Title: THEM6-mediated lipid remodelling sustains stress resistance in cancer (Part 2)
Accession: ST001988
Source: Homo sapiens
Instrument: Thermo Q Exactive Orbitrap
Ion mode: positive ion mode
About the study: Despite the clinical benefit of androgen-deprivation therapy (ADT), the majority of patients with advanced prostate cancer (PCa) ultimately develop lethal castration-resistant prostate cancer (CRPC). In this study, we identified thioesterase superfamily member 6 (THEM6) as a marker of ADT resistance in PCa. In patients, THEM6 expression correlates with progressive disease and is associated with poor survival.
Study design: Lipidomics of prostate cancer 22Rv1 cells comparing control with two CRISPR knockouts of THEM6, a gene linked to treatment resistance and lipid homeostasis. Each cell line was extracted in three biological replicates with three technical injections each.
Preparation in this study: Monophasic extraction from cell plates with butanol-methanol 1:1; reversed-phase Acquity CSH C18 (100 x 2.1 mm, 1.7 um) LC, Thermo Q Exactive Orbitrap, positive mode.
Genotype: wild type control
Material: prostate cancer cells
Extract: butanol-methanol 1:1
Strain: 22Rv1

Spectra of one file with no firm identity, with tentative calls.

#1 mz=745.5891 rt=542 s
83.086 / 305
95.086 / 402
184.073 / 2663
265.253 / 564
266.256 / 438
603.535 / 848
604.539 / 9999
Tentative formulas, best first: C41H82N2O7P+ 0.11.

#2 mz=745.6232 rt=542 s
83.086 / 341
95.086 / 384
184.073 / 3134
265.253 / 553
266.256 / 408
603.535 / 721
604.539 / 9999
Composition C42H86N2O6P+; not identified further.

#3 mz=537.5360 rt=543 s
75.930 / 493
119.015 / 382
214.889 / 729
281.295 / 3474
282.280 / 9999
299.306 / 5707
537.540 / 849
Likely N-[2-(hexadecanoylamino)ethyl]hexadecanamide, CCCCCCCCCCCCCCCC(=O)NCCNC(=O)CCCCCCCCCCCCCCC or a close isomer (C34H68N2O2, [M+H]+). Class: Fatty Acyls. Confidence 0.72.
Candidates for C34H68N2O2 [M+H]+, with the chance of each: N-[2-(hexadecanoylamino)ethyl]hexadecanamide, CCCCCCCCCCCCCCCC(=O)NCCNC(=O)CCCCCCCCCCCCCCC (0.72); 2-hexyl-N-[2-(2-hexyldecanoylamino)ethyl]decanamide, CCCCCCCCC(CCCCCC)C(=O)NCCNC(=O)C(CCCCCC)CCCCCCCC (0.04); other (0.24)

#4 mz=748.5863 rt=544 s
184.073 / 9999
Lipid PC 33:0 (C41H82NO8P, [M+H]+); chains and positions are not fixed. Confidence 1.00.

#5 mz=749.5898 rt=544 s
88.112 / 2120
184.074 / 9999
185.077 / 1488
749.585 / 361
Lipid PC 33:0 (C41H82NO8P, [M+H]+); chains and positions are not fixed. What was isolated is the M+1 isotope of that ion. Confidence 0.93.

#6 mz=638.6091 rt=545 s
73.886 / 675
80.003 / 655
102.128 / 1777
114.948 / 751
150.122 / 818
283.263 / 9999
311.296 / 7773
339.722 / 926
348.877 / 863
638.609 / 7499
Tentative formulas, best first: C40H80NO4+ 0.79. Small ions: 102.128 C6H16N+.

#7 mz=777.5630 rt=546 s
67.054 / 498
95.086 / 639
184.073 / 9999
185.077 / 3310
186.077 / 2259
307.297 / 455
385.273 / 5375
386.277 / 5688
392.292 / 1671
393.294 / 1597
Composition C45H79NO7P+; not identified further. Class: Glycerophospholipids. What was isolated is the M+1 isotope of that ion. Confidence 0.92.

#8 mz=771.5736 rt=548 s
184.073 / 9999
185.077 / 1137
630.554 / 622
Composition C43H81NO8P+; not identified further. Class: Glycerophospholipids. What was isolated is the M+1 isotope of that ion. Confidence 0.97.

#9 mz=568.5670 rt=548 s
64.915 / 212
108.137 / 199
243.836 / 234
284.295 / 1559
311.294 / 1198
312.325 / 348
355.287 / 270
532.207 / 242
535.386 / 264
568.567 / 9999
Best ion formula, uncertain: C36H74NO3+. This scan alone may not settle the call. Confidence 0.90.

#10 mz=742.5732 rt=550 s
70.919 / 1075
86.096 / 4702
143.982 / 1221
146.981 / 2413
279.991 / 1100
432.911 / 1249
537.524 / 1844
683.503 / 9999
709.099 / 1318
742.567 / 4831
Tentative formulas, best first: C40H82NNaO7P+ 0.59. If right, neutral C40H82NO7P, [M+Na]+. Small ions: 86.096 C5H12N+. Often a marker: 86.096 (leucine or isoleucine immonium); isomers are possible.

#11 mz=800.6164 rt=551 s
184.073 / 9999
Best ion formula, uncertain: C45H87NO8P+. Class: Glycerophospholipids. Confidence 0.87.

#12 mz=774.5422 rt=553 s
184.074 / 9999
Best ion formula, uncertain: C43H78NNaO7P+. This ion alone may not settle the call. Confidence 0.90.

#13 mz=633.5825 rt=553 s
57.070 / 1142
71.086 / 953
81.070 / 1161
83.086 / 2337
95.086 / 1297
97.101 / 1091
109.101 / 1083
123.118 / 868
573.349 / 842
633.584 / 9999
Best ion formula, uncertain: C41H77O4+. Class: Glycerolipids. Confidence 0.81.

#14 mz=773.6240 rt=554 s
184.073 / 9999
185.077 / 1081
Likely the lipid PC O-36:2 (C44H86NO7P, [M+H]+). What was isolated is the M+1 isotope of that ion. Confidence 0.76.

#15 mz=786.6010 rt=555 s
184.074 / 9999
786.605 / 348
Composition C44H85NO8P+; not identified further. Class: Glycerophospholipids. Confidence 1.00.

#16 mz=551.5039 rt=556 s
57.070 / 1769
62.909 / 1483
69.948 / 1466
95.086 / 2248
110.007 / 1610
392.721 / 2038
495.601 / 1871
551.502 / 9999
Best ion formula, uncertain: C35H67O4+.

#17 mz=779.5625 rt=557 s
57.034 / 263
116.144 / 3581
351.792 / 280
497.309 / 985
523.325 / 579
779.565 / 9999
Small ions: 116.144 C7H18N+, 57.034 C3H5O+.

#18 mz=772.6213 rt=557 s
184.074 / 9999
Ion C44H87NO7P+, likely [M+H]+ of C44H86NO7P; structure open. Class: Glycerophospholipids. Confidence 0.84.

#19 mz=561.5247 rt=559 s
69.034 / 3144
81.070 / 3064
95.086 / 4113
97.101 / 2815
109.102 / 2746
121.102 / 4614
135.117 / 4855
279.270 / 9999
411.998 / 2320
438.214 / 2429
Best ion formula, uncertain: C37H69O3+. Confidence 0.70.

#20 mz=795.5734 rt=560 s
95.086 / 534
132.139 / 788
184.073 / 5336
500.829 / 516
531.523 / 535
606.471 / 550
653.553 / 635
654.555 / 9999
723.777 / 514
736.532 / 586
Composition C45H81NO8P+; not identified further. What was isolated is the M+1 isotope of that ion.

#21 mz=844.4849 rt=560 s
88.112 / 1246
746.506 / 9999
Mass differences fit H3PO4 to 746.506. Small ions: 88.112 C5H14N+.

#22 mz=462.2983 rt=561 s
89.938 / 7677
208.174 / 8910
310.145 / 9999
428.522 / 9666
Composition C23H45NO6P+; not identified further. This ion alone may not settle the call.

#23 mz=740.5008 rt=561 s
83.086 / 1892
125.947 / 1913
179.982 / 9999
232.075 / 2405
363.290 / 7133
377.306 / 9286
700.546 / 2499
Likely the lipid PE O-34:2 (C39H76NO7P, [M+K]+). This ion alone may not settle the call. Confidence 0.80.

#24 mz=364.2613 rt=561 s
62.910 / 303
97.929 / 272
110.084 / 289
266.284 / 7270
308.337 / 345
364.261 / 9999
Best ion formula, uncertain: C18H39NO4P+. Confidence 0.83.

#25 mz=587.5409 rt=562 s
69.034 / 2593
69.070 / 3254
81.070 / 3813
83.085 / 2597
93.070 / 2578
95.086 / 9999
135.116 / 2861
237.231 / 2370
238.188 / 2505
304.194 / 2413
Best ion formula, uncertain: C39H71O3+.

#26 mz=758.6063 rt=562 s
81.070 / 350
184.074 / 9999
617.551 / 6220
Best ion formula, uncertain: C43H85NO7P+. Class: Glycerophospholipids. Confidence 0.85.

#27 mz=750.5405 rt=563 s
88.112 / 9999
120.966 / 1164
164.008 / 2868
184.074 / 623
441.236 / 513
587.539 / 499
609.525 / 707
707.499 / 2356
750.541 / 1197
Best ion formula, uncertain: C41H78NNaO7P+. Class: Glycerophospholipids. Confidence 0.81.

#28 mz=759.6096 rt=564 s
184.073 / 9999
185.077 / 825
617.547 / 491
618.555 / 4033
Best ion formula, uncertain: C43H85NO7P+.

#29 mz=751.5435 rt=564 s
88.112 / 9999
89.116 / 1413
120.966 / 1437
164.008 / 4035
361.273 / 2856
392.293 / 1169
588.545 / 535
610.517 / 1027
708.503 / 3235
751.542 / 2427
Tentatively the lipid PE O-36:3 (C41H78NO7P, [M+Na]+). What was isolated is the M+1 isotope of that ion. Confidence 0.69.

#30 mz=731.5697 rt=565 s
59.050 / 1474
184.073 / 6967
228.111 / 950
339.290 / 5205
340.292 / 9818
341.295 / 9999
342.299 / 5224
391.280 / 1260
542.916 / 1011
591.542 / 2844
Small ions: 59.050 C3H7O+.

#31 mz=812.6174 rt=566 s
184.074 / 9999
Ion C46H87NO8P+, likely [M+H]+ of C46H86NO8P; structure open. Class: Glycerophospholipids. Confidence 0.89.

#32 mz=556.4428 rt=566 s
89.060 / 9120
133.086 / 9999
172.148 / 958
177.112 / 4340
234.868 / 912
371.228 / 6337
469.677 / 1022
Likely Octaethylene glycol monododecyl ether, CCCCCCCCCCCCOCCOCCOCCOCCOCCOCCOCCOCCO or a close isomer (C28H58O9, [M+NH4]+). Class: Organooxygen compounds. Confidence 0.75.
Candidates for C28H58O9 [M+NH4]+, with the chance of each: Octaethylene glycol monododecyl ether, CCCCCCCCCCCCOCCOCCOCCOCCOCCOCCOCCOCCO (0.75); other (0.25)

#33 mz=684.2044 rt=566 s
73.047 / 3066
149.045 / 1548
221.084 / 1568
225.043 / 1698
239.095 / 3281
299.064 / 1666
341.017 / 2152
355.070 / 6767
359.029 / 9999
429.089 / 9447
Likely siloxane background ion. Confidence 0.95.

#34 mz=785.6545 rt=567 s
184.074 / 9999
Likely the lipid SM 40:2;O2 (C45H89N2O6P, [M+H]+). Confidence 0.89.
